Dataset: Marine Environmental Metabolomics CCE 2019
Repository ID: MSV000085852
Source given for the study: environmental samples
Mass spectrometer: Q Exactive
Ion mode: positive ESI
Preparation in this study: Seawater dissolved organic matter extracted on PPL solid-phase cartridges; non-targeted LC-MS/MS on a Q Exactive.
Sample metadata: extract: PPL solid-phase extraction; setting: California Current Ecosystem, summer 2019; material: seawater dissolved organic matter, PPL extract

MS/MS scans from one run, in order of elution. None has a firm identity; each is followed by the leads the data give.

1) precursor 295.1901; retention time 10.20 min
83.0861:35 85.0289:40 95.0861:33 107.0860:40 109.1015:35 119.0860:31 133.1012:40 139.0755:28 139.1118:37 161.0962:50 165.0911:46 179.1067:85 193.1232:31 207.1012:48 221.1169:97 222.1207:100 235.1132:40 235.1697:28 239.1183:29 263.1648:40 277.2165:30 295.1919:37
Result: Composition C17H27O4+; not identified further. Confidence 1.00.
Fragment ions: 83.0861 = C6H11+; 85.0289 = C4H5O2+; 95.0861 = C7H11+; 107.0860 = C8H11+; 109.1015 = C8H13+; 119.0860 = C9H11+; 133.1012 = C10H13+; 139.0755 = C8H11O2+; 139.1118 = C9H15O+; 161.0962 = C11H13O+; 165.0911 = C10H13O2+; 179.1067 = C11H15O2+; 193.1232 = C12H17O2+; 221.1169 = C13H17O3+; 235.1697 = C15H23O2+; 263.1648 = C16H23O3+; 295.1919 = precursor

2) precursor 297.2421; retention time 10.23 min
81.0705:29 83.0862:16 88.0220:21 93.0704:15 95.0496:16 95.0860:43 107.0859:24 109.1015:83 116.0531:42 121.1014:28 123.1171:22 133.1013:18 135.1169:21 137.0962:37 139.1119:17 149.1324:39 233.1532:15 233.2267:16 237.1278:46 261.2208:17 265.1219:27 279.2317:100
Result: Ion C18H33O3+, likely [M+H]+ of C18H32O3; structure open. Confidence 0.76.
Fragment ions: 81.0705 = C6H9+; 83.0862 = C6H11+; 93.0704 = C7H9+; 95.0496 = C6H7O+; 95.0860 = C7H11+; 107.0859 = C8H11+; 109.1015 = C8H13+; 121.1014 = C9H13+; 123.1171 = C9H15+; 133.1013 = C10H13+; 135.1169 = C10H15+; 137.0962 = C9H13O+; 139.1119 = C9H15O+; 149.1324 = C11H17+; 233.2267 = C17H29+; 279.2317 = C18H31O2+

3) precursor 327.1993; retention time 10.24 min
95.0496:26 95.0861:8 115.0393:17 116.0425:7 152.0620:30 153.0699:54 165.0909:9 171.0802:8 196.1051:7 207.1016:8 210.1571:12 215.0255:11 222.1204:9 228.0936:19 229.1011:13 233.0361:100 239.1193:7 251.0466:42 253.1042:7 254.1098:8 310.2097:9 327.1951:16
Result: Tentative composition C17H28NO5+. The selected precursor is its M+1 isotope peak.

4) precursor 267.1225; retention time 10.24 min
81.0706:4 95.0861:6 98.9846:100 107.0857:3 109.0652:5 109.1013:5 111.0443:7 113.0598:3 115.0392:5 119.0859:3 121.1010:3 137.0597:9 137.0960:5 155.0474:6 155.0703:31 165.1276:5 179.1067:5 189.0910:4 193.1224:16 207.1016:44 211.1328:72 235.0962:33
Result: Tentative composition C14H19O5+. Confidence 0.75.
Fragment ions: 81.0706 = C6H9+; 95.0861 = C7H11+; 109.0652 = C7H9O+; 109.1013 = C8H13+; 111.0443 = C6H7O2+; 115.0392 = C5H7O3+; 137.0597 = C8H9O2+; 137.0960 = C9H13O+; 155.0703 = C8H11O3+; 165.1276 = C11H17O+; 179.1067 = C11H15O2+; 193.1224 = C12H17O2+; 207.1016 = C12H15O3+; 211.1328 = C12H19O3+

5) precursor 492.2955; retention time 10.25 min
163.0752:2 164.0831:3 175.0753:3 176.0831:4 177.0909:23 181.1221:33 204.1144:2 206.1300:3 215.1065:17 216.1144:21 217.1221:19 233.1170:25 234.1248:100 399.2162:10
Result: Ion C27H42NO7+, likely [M+NH4]+ of C27H38O7; structure open. Confidence 0.76.
Fragment ions: 177.0909 = C11H13O2+; 181.1221 = C11H17O2+; 215.1065 = C14H15O2+; 216.1144 = C14H16O2+•; 217.1221 = C14H17O2+; 233.1170 = C14H17O3+; 234.1248 = C14H18O3+•

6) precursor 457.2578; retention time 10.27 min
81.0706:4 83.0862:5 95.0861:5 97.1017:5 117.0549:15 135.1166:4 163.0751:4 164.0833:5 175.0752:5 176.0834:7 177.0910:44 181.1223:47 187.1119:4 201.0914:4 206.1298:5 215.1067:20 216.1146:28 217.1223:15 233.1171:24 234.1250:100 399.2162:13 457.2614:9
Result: Tentative composition C27H37O6+. Confidence 0.51.
Fragment ions: 83.0862 = C6H11+; 95.0861 = C7H11+; 97.1017 = C7H13+; 117.0549 = C5H9O3+; 163.0751 = C10H11O2+; 175.0752 = C11H11O2+; 177.0910 = C11H13O2+; 181.1223 = C11H17O2+; 187.1119 = C13H15O+; 215.1067 = C14H15O2+; 216.1146 = C14H16O2+•; 217.1223 = C14H17O2+; 233.1171 = C14H17O3+; 234.1250 = C14H18O3+•; 457.2614 = precursor

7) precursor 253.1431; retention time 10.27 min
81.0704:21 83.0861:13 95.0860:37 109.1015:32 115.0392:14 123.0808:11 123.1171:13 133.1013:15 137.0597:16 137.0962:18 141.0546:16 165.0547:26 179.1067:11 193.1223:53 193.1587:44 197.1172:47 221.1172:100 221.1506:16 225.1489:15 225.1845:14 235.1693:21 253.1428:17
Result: Tentative composition C14H21O4+. Confidence 0.86.
Fragment ions: 81.0704 = C6H9+; 83.0861 = C6H11+; 95.0860 = C7H11+; 109.1015 = C8H13+; 115.0392 = C5H7O3+; 123.0808 = C8H11O+; 123.1171 = C9H15+; 133.1013 = C10H13+; 137.0597 = C8H9O2+; 137.0962 = C9H13O+; 141.0546 = C7H9O3+; 165.0547 = C9H9O3+; 179.1067 = C11H15O2+; 193.1223 = C12H17O2+; 197.1172 = C11H17O3+; 221.1172 = C13H17O3+; 225.1489 = C13H21O3+; 253.1428 = precursor

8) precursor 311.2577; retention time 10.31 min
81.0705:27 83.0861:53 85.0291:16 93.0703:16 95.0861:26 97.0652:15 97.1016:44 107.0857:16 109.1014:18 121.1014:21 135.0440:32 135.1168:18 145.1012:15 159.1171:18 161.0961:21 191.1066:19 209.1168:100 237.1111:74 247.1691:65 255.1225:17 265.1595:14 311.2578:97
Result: Tentative composition C19H35O3+. Confidence 0.85.
Possible structures for C19H34O3 [M+H]+ (probability): S-Methoprene, COC(C)(C)CCCC(C)CC=CC(C)=CC(=O)OC(C)C, p=20%; other, p=80%
Fragment ions: 81.0705 = C6H9+; 83.0861 = C6H11+; 85.0291 = C4H5O2+; 93.0703 = C7H9+; 95.0861 = C7H11+; 97.0652 = C6H9O+; 97.1016 = C7H13+; 107.0857 = C8H11+; 109.1014 = C8H13+; 121.1014 = C9H13+; 135.1168 = C10H15+; 159.1171 = C12H15+; 161.0961 = C11H13O+; 311.2578 = precursor
